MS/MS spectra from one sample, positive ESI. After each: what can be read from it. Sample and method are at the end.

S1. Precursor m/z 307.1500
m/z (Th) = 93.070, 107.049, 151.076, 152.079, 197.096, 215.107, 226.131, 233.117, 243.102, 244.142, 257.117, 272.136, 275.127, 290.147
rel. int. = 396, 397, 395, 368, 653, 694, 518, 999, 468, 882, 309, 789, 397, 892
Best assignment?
Small ions: 107.049 C7H7O+, 93.070 C7H9+. Observed at 8.4 min.

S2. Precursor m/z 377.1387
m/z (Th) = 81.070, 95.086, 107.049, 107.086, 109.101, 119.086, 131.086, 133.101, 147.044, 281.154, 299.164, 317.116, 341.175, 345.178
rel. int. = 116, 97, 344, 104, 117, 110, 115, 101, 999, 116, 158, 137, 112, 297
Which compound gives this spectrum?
Tentative formulas, best first: C23H21O5+ (score 0.64, explains 75%). If C23H21O5+: main product ions: 147.044 C9H7O2+, 133.101 C10H13+, 131.086 C10H11+, 119.086 C9H11+, 109.101 C8H13+, 107.086 C8H11+, 107.049 C7H7O+, 95.086 C7H11+, 81.070 C6H9+. Observed at 8.8 min.

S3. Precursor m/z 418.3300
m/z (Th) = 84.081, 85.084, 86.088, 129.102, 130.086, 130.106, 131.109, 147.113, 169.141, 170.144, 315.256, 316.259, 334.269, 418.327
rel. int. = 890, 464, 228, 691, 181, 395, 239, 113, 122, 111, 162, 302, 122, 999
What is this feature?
Small ions: 147.113 C6H15N2O2+, 130.086 C6H12NO2+, 129.102 C6H13N2O+, 84.081 C5H10N+. Often a marker: 84.081 (lysine or pipecolate immonium); isomers are possible. Observed at 8.7 min.

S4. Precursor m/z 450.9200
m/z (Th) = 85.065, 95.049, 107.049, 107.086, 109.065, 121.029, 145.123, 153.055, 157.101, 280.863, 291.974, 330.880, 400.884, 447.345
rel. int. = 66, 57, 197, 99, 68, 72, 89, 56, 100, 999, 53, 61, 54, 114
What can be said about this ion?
Small ions: 157.101 C12H13+, 153.055 C8H9O3+, 145.123 C8H17O2+, 109.065 C7H9O+, 107.086 C8H11+, 107.049 C7H7O+, 95.049 C6H7O+, 85.065 C5H9O+. Observed at 8.2 min.

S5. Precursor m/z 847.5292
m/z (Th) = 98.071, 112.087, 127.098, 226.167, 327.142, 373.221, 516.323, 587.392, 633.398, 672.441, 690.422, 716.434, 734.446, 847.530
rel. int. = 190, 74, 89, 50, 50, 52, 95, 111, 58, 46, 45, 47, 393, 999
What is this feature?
Small ions: 127.098 C5H11N4+, 112.087 C5H10N3+, 98.071 C4H8N3+. Observed at 8.6 min.

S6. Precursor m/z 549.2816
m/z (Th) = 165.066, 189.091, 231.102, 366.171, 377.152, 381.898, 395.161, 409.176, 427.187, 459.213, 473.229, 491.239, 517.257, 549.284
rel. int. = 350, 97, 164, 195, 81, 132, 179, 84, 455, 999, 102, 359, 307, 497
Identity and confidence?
No confident match or formula. Observed at 8.4 min.

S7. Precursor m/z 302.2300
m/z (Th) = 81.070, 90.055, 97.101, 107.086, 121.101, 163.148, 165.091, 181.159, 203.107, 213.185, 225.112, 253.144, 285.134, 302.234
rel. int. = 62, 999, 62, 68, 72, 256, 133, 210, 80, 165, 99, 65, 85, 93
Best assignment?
Small ions: 97.101 C7H13+, 90.055 C3H8NO2+, 81.070 C6H9+. Observed at 8.9 min.

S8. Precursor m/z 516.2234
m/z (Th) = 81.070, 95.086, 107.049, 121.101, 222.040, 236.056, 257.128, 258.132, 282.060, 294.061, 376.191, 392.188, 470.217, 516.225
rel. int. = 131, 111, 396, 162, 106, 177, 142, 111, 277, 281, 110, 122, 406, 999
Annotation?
Best ion formula, uncertain: C27H34NO9+. Estimated probability 0.59. Observed at 8.9 min.
Peak assignments: 81.070 C6H9+ | 95.086 C7H11+ | 107.049 C7H7O+ | 121.101 C9H13+ | 222.040 C10H8NO5+ | 236.056 C11H10NO5+ | 282.060 C12H12NO7+ | 294.061 C13H12NO7+ | 376.191 C24H26NO3+ | 470.217 C26H32NO7+ (loss of CH2O2) | 516.225 C27H34NO9+ precursor

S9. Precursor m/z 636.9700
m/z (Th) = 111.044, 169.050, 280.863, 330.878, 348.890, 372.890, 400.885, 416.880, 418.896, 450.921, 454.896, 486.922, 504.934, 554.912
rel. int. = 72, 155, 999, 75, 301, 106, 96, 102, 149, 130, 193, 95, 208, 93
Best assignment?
Likely inorganic or metal-containing ion. Estimated probability 0.65. Observed at 8.9 min.

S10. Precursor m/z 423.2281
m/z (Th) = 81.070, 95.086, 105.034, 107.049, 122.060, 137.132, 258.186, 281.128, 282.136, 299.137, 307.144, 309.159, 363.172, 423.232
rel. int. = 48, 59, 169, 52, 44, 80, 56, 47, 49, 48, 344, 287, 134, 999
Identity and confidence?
Tentative formulas, best first: C25H31N2O4+ (score 0.86, explains 88%). The first would be C25H30N2O4 as [M+H]+. If C25H31N2O4+: fragments: 363.172 C22H23N2O3+, 309.159 C19H21N2O2+, 307.144 C19H19N2O2+, 281.128 C17H17N2O2+, 258.186 C17H24NO+, 137.132 C10H17+, 122.060 C7H8NO+, 107.049 C7H7O+, 105.034 C7H5O+, 95.086 C7H11+, 81.070 C6H9+. Observed at 8.9 min.

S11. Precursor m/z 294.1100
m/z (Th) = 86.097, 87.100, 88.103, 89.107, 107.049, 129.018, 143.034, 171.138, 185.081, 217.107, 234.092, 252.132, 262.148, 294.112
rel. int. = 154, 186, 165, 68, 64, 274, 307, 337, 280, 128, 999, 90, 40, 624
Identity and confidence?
Small ions: 171.138 C10H19O2+, 143.034 C6H7O4+, 129.018 C5H5O4+, 107.049 C7H7O+, 86.097 C5H12N+. Often a marker: 86.097 (leucine or isoleucine immonium); isomers are possible. Observed at 8.7 min.

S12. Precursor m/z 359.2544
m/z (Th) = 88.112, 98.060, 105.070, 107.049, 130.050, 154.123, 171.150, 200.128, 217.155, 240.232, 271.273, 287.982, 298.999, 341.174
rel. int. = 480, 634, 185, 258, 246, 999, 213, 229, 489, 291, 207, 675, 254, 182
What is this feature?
Best ion formula, uncertain: C18H35N2O5+. Estimated probability 0.56. Observed at 8.3 min.
Peak assignments: 88.112 C5H14N+ | 98.060 C5H8NO+ | 105.070 C8H9+ | 107.049 C7H7O+ | 130.050 C5H8NO3+ | 154.123 C9H16NO+ | 171.150 C9H19N2O+ | 200.128 C10H18NO3+ | 217.155 C10H21N2O3+ | 240.232 C15H30NO+

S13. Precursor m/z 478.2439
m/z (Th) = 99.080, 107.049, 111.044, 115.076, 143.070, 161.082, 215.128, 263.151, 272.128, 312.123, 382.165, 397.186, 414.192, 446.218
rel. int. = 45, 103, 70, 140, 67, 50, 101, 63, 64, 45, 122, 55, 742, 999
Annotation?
Ion C25H36NO8+, likely [M+H]+ of C25H35NO8; structure open. Estimated probability 0.85. Observed at 8.7 min.
Peak assignments: 99.080 C6H11O+ | 107.049 C7H7O+ | 111.044 C6H7O2+ | 115.076 C6H11O2+ | 143.070 C7H11O3+ | 161.082 C7H13O4+ | 215.128 C11H19O4+ | 272.128 C16H18NO3+ | 382.165 C22H24NO5+ (loss of C3H12O3) | 397.186 C20H29O8+ (loss of C5H7N) | 414.192 C23H28NO6+ (loss of C2H8O2) | 446.218 C24H32NO7+ (loss of CH4O)

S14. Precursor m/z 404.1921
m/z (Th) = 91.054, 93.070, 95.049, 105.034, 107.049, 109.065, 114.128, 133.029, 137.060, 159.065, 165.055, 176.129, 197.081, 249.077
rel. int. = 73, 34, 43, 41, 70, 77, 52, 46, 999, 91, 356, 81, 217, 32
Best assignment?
Best ion formula, uncertain: C18H30NO9+. Estimated probability 0.56. Observed at 8.8 min.
Peak assignments: 91.054 C7H7+ | 95.049 C6H7O+ | 105.034 C7H5O+ | 107.049 C7H7O+ | 109.065 C7H9O+ | 133.029 C8H5O2+ | 137.060 C8H9O2+ | 159.065 C7H11O4+ | 165.055 C9H9O3+ | 176.129 C8H18NO3+ | 197.081 C10H13O4+

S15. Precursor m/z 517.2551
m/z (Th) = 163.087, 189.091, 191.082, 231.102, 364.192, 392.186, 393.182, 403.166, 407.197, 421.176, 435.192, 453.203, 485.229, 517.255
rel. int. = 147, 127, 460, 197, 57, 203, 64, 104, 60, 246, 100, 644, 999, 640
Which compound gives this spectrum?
Neutral losses: CH4O to 485.229. Tentative formulas, best first: C27H37N2O8+ (score 0.51, explains 89%). If C27H37N2O8+: assigned ions: 485.229 C26H33N2O7+, 453.203 C25H29N2O6+, 435.192 C25H27N2O5+, 421.176 C24H25N2O5+, 407.197 C24H27N2O4+, 403.166 C24H23N2O4+, 392.186 C24H26NO4+, 364.192 C23H26NO3+, 231.102 C14H15O3+, 191.082 C10H11N2O2+, 189.091 C12H13O2+, 163.087 C9H11N2O+. Observed at 9.0 min.

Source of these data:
Source given for the study: environmental samples
MS platform: Q Exactive
Study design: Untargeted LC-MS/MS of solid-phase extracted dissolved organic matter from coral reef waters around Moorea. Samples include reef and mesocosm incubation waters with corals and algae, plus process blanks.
Extract: solid-phase extraction (PPL)
Material: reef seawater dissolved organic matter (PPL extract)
Setting: coral reef, Moorea
Project: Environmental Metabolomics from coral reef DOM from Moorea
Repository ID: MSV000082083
